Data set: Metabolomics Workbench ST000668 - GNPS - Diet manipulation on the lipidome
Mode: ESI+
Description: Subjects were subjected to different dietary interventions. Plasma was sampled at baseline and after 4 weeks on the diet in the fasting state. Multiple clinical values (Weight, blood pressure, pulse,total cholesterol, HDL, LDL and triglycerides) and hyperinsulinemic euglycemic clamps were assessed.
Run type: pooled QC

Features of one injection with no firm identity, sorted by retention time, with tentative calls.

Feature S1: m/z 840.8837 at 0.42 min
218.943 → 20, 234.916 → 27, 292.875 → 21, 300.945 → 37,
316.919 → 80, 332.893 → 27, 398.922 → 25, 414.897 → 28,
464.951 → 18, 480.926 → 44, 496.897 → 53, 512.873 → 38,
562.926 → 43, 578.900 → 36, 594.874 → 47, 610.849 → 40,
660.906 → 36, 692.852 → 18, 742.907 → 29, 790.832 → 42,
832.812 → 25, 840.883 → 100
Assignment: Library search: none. No formula scored well. Neutral losses: H3PO4 to 742.907.

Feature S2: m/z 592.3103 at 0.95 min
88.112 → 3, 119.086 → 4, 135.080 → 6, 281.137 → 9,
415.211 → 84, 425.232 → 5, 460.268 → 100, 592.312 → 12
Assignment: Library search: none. Tentative formulas, best first: C31H46NO10+ (score 0.21, explains 100%). Neutral losses: C5H8O4 to 460.268.

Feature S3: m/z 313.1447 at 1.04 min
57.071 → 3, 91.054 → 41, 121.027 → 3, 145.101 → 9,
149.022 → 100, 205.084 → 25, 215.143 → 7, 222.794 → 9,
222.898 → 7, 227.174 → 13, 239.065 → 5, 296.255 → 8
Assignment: [M+H]+ of C19H20O4; probably Benzyl butyl phthalate, CCCCOC(=O)c1ccccc1C(=O)OCc1ccccc1 or a near isomer. Class: Benzene and substituted derivatives.
Peak formulas, by exact mass: 91.054: C7H7+; 145.101: C11H13+; 149.022: C8H5O3+; 215.143: C15H19O+ (loss of C4H2O3)
Possible structures for C19H20O4 [M+H]+ (probability): Benzyl butyl phthalate, CCCCOC(=O)c1ccccc1C(=O)OCc1ccccc1 (44%); something else (56%)
